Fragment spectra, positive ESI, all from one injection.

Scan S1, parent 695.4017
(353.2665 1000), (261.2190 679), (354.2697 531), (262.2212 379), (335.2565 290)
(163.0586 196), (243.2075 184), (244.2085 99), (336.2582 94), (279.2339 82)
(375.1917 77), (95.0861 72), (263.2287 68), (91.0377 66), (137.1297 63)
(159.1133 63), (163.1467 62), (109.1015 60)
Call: Small ions: 109.1015 C8H13+, 95.0861 C7H11+, 91.0377 C3H7O3+. Formula: undetermined. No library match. RT 3.6 min.

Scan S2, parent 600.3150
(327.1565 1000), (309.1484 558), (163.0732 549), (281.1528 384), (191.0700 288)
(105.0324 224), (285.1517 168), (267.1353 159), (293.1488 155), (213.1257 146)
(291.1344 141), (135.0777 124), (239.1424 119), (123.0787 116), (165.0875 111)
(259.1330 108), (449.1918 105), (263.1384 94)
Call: Formula: undetermined. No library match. RT 3.7 min.

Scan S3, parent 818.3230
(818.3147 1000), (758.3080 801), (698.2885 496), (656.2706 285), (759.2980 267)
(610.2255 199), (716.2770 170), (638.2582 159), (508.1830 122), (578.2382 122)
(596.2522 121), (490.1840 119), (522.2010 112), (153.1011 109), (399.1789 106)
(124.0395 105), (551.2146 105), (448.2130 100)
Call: Losses from the precursor: C6H10O5 to 656.2706, C6H12O6 to 638.2582. Formula: undetermined. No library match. RT 3.9 min.

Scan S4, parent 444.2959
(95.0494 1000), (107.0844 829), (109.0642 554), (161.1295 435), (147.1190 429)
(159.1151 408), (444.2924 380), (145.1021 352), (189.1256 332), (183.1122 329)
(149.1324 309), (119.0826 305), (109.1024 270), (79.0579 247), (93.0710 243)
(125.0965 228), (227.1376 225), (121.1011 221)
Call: Small ions: 149.1324 C11H17+, 145.1021 C11H13+, 121.1011 C9H13+, 109.1024 C8H13+, 93.0710 C7H9+. Formula: undetermined. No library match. RT 3.9 min.

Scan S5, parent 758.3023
(698.2764 1000) C36H44NO13+ (loss of C2H4O2), (293.1541 800) C20H21O2+, (578.2366 638) C32H36NO9+, (265.1567 581) C19H21O+, (311.1659 574) C20H23O3+
(596.2453 529), (385.1664 501) C22H25O6+, (279.1336 480), (106.0321 454), (325.1757 447)
(124.0377 435), (325.1414 416) C20H21O4+, (638.2554 414), (448.1843 379) C19H30NO11+, (275.1425 369) C20H19O+
(403.1876 367) C26H27O4+, (416.1803 362), (536.2254 360)
Call: Best ion formula, uncertain: C38H48NO15+. RT 4.0 min.
Chance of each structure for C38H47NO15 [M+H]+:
  0.29 CC(=O)OC1C(OC(=O)c2ccco2)CC(C)(O)C23OC(C)(C)C(C(OC(=O)C(C)C)C(OC(=O)c4cccnc4)C12COC(=O)C(C)C)C3OC(C)=O
  0.71 none of these

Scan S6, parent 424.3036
(93.0684 1000), (133.0997 881), (315.2340 840) C21H31O2+, (297.2208 786) C21H29O+, (95.0512 766)
(213.1658 687), (157.1017 666) C12H13+, (189.1260 642) C13H17O+, (105.0693 632) C8H9+, (107.0859 608) C8H11+
(145.1021 576) C11H13+, (355.2624 570), (109.0629 561), (119.0850 542) C9H11+, (187.1434 533)
(147.1184 511), (159.1230 501), (373.2739 493)
Call: Best ion formula, uncertain: C24H42NO5+. RT 4.0 min.

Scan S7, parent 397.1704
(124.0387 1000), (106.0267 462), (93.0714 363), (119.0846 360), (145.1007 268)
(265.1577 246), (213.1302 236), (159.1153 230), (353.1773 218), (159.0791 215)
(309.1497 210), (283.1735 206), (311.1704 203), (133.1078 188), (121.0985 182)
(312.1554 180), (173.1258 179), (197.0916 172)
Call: Losses from the precursor: C3H2O3 to 311.1704. Small ions: 145.1007 C11H13+. Formula: undetermined. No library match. RT 4.0 min.

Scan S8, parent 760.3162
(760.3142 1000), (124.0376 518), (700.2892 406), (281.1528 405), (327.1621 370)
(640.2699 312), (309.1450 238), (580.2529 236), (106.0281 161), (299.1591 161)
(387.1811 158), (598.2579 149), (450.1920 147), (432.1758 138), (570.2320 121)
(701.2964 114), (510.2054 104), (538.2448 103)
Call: Losses from the precursor: C6H12O6 to 580.2529. Formula: undetermined. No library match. RT 4.1 min.

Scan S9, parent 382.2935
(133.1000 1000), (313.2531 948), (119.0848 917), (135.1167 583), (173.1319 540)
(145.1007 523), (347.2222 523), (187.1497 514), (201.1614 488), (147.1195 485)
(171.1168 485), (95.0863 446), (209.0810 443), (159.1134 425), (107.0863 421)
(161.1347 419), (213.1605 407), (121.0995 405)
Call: Best ion formula, uncertain: C22H40NO4+. Much of the strong signal is not assigned to this ion. RT 4.1 min.

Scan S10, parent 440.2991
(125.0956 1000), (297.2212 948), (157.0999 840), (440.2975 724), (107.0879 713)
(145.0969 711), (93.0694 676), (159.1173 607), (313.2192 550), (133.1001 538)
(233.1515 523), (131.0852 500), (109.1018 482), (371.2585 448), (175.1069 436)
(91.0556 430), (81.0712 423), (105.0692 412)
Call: Best ion formula, uncertain: C24H42NO6+. RT 4.1 min.

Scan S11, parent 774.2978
(714.2734 1000) C36H44NO14+ (loss of C2H4O2), (309.1472 780) C20H21O3+, (124.0386 734) C6H6NO2+, (672.2663 624) C34H42NO13+, (281.1528 603) C19H21O2+
(552.2225 582) C30H34NO9+, (327.1577 564) C20H23O4+, (263.1434 448) C19H19O+, (369.1659 425) C29H21+, (612.2435 400) C32H38NO11+
(492.2002 338) C28H30NO7+, (715.2792 293), (341.1738 292) C21H25O4+, (584.2447 280), (106.0283 279) C6H4NO+
(323.1625 275) C21H23O3+, (510.2076 259) C25H34O11+•, (774.2912 256) precursor
Call: Best ion formula, uncertain: C38H48NO16+. RT 4.1 min.
Chance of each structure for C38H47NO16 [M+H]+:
  0.19 CC(=O)OC1=C(C)C2OC(C)(C3OC3C(C)(C)C(OC(C)=O)C1OC(C)=O)C(OC(C)=O)C1(OC(C)=O)C(OC(C)=O)C(C)C(OC(=O)c3cccnc3)C21
  0.81 none of these

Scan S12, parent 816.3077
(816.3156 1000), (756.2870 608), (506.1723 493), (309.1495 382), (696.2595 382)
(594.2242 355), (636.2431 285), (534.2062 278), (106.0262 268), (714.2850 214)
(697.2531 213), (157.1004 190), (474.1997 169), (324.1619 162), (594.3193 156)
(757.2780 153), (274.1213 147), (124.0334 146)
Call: Losses from the precursor: C2H4O2 to 756.2870, C6H12O6 to 636.2431. Formula: undetermined. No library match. RT 4.2 min.

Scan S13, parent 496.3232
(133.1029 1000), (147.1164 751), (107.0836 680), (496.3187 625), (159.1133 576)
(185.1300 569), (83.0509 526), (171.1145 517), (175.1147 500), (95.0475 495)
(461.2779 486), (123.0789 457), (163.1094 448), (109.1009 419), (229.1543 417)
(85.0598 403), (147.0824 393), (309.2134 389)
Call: Small ions: 147.1164 C11H15+, 109.1009 C8H13+. Formula: undetermined. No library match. RT 4.2 min.

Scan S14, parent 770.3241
(309.1468 1000) C20H21O3+, (531.2208 646) C28H35O10+, (327.1578 625) C20H23O4+, (369.1674 568) C22H25O5+, (471.2015 525) C26H31O8+
(291.1338 485), (351.1614 447), (411.1821 443) C24H27O6+, (429.1871 402), (591.2439 371) C30H39O12+
(310.1502 262), (281.1536 247) C19H21O2+, (633.2499 237) C32H41O13+, (299.1625 225) C19H23O3+, (387.1791 208) C22H27O6+
(263.1415 198) C19H19O+, (508.2250 197) C18H38NO15+, (573.2242 174)
Call: Best ion formula, uncertain: C36H52NO17+. RT 4.2 min.

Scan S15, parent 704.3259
(311.1624 1000) C20H23O3+, (371.1841 714) C22H27O5+, (431.2025 536), (491.2248 528) C26H35O9+, (283.1685 512) C19H23O2+
(293.1522 504) C20H21O2+, (265.1581 469) C19H21O+, (353.1735 414) C22H25O4+, (329.1780 308), (343.1869 277)
(613.2620 162) C33H41O11+ (loss of C3H9NO2), (413.1972 154) C24H29O6+, (565.2615 141) C29H41O11+, (105.0331 133) C7H5O+, (109.1015 131) C8H13+
(312.1658 130), (361.1975 117) C28H25+, (171.1147 106)
Call: Best ion formula, uncertain: C36H50NO13+. RT 4.3 min.

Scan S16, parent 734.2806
(124.0378 1000), (734.2800 951) precursor, (299.1623 569) C19H23O3+, (327.1591 554) C20H23O4+, (281.1551 493) C19H21O2+
(309.1505 436) C20H21O3+, (283.1732 411) C12H27O7+, (369.1647 394) C29H21+, (341.1759 378) C21H25O4+, (293.1486 332)
(311.1618 318) C20H23O3+, (265.1565 315), (263.1355 308), (253.1581 284) C18H21O+, (217.0855 237) C13H13O3+
(657.2651 236) C38H41O10+ (loss of CH3NO3), (105.0321 232), (584.2556 228)
Call: C39H44NO13+; most likely C39H43NO13 as [M+H]+. No structure assigned. This scan alone may not settle the call. RT 4.3 min.

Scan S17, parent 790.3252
(730.3118 1000) C37H48NO14+ (loss of C2H4O2), (124.0382 628), (536.2291 628) C30H34NO8+, (311.1580 392), (494.2210 378)
(596.2481 292) C32H38NO10+, (371.1840 275) C22H27O5+, (476.2043 268), (416.1925 255) C19H30NO9+, (283.1729 229) C12H27O7+
(106.0296 217), (656.2679 215) C34H42NO12+, (265.1569 201) C19H21O+, (353.1730 178) C22H25O4+, (731.3121 169) C37H49NO14+•
(199.0901 135), (215.0983 119), (537.2290 119) C27H37O11+
Call: Best ion formula, uncertain: C39H52NO16+. RT 4.3 min.

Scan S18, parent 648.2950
(105.0323 1000) C7H5O+, (311.1632 937) C20H23O3+, (329.1743 763) C20H25O4+, (371.1800 605), (327.1571 588) C20H23O4+
(389.1925 580), (309.1502 530) C20H21O3+, (163.0742 487) C10H11O2+, (293.1512 396) C20H21O2+, (449.2139 333) C24H33O8+
(283.1669 273), (191.0693 271) C11H11O3+, (451.2083 256) C27H31O6+, (281.1525 238) C19H21O2+, (433.1980 232)
(193.0851 219) C11H13O3+, (511.2260 218), (151.0749 198) C9H11O2+
Call: The ion is C33H46NO12+. This scan alone may not settle the call. RT 4.3 min.

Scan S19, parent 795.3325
(778.3119 1000) C41H48NO14+ (loss of NH3), (293.1541 931) C20H21O2+, (124.0385 749) C6H6NO2+, (311.1639 623) C20H23O3+, (413.1944 553)
(656.2626 518), (554.2364 482) C30H36NO9+, (353.1730 420), (718.2808 373) C39H44NO12+ (loss of C2H7NO2), (105.0337 365) C7H5O+
(283.1727 353), (536.2220 302), (491.2205 283), (431.2114 280), (779.2963 272) C40H47N2O14+ (loss of CH4)
(371.1781 267), (736.2990 213) C39H46NO13+ (loss of C2H5NO), (473.2084 181) C28H29N2O5+
Call: C41H51N2O14+; most likely C41H47NO14 as [M+NH4]+. No structure assigned. RT 4.3 min.
Chance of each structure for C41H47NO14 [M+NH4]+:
  0.38 Kansuinin e, C=C1C(OC(C)=O)C(OC(=O)c2ccccc2)C(OC(=O)c2cccnc2)C(C)(C)C2OC2C(C)C(=O)C2(OC(C)=O)CC(C)C(OC(C)=O)C2C1OC(C)=O
  0.62 none of these

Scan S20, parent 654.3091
(309.1479 1000) C20H21O3+, (281.1496 862), (299.1669 824) C22H21N+•, (577.2540 469) C29H39NO11+•, (341.1711 465)
(327.1574 420) C20H23O4+, (369.1655 386), (387.1739 327), (245.0802 303) C14H13O4+, (429.1912 300) C24H29O7+
(549.2441 269) C24H39NO13+•, (489.2137 267) C26H33O9+, (457.2227 246) C26H33O7+, (401.1932 243) C23H29O6+, (305.1025 237) C16H17O6+
(654.3012 225), (345.1725 205) C23H23NO2+•, (313.1806 204) C20H25O3+
Call: Best ion formula, uncertain: C32H48NO13+. This scan alone may not settle the call. RT 4.4 min.

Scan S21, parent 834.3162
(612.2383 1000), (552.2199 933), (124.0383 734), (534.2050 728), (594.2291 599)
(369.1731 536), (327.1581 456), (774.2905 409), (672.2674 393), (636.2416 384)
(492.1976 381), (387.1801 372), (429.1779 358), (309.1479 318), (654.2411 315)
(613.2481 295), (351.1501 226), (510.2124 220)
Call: Losses from the precursor: C6H10O5 to 672.2674, C12H20O10 to 510.2124. Formula: undetermined. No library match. RT 4.4 min.

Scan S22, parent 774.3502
(499.2344 1000), (619.2767 701) C25H47O17+, (309.1505 470), (369.1693 440) C22H25O5+, (559.2516 438)
(429.1872 350), (517.2355 264), (411.1829 253), (267.1597 233) C15H23O4+, (327.1570 218) C20H23O4+
(387.1795 189) C22H27O6+, (145.0984 157), (637.2889 149), (285.1617 141) C22H21+, (601.2701 131) C25H45O16+
(479.2955 128), (560.2555 127), (578.2431 124) C25H40NO14+
Call: Best ion formula, uncertain: C36H56NO17+. RT 4.4 min.

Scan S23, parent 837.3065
(777.2890 1000) C40H45N2O14+ (loss of C2H4O2), (735.2750 601) C38H43N2O13+, (837.3017 519) precursor, (263.1442 396) C19H19O+, (124.0407 320)
(309.1475 310) C20H21O3+, (105.0286 235) C2H5N2O3+, (281.1571 223), (291.1307 212), (633.2590 211)
(615.2292 205), (106.0257 192), (657.2535 191), (369.1685 185), (569.2241 184)
(404.1772 178) C14H30NO12+, (675.2266 170), (151.0392 166) C8H7O3+
Call: Best ion formula, uncertain: C42H49N2O16+. RT 4.5 min.

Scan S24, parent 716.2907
(124.0379 1000), (293.1517 771) C20H21O2+, (311.1623 650) C20H23O3+, (265.1568 555) C19H21O+, (283.1659 431)
(716.2936 361) precursor, (353.1732 329) C22H25O4+, (327.1590 237) C20H23O4+, (371.1836 228) C22H27O5+, (106.0275 209) C6H4NO+
(614.2632 209) C32H40NO11+, (656.2703 209) C34H42NO12+ (loss of C2H4O2), (329.1742 206) C20H25O4+, (586.2665 200) C31H40NO10+, (325.1779 184) C21H25O3+
(413.1949 184) C24H29O6+, (536.2267 178) C30H34NO8+, (466.2218 175) C27H32NO6+
Call: C36H46NO14+; most likely C36H45NO14 as [M+H]+. No structure assigned. RT 4.5 min.

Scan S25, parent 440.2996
(125.0976 1000), (107.0852 949) C8H11+, (149.0954 739) C10H13O+, (171.1190 688), (159.1172 609) C12H15+
(297.2185 555), (440.2988 551) precursor, (259.1692 531), (105.0683 527), (145.0999 505) C11H13+
(133.1010 482) C10H13+, (95.0468 478), (157.1000 465) C12H13+, (189.1279 462) C13H17O+, (93.0729 444)
(175.1122 432) C12H15O+, (371.2516 403), (215.1423 385) C15H19O+
Call: C24H42NO6+; most likely C24H38O6 as [M+NH4]+. No structure assigned. RT 4.5 min.

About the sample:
Sample origin: Euphorbia cyparissias
MS platform: Maxis II q-TOF
Study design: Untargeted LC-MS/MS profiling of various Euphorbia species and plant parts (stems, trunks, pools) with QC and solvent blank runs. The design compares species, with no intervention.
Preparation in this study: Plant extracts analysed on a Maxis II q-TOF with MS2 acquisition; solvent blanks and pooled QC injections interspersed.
Title: Various plant parts
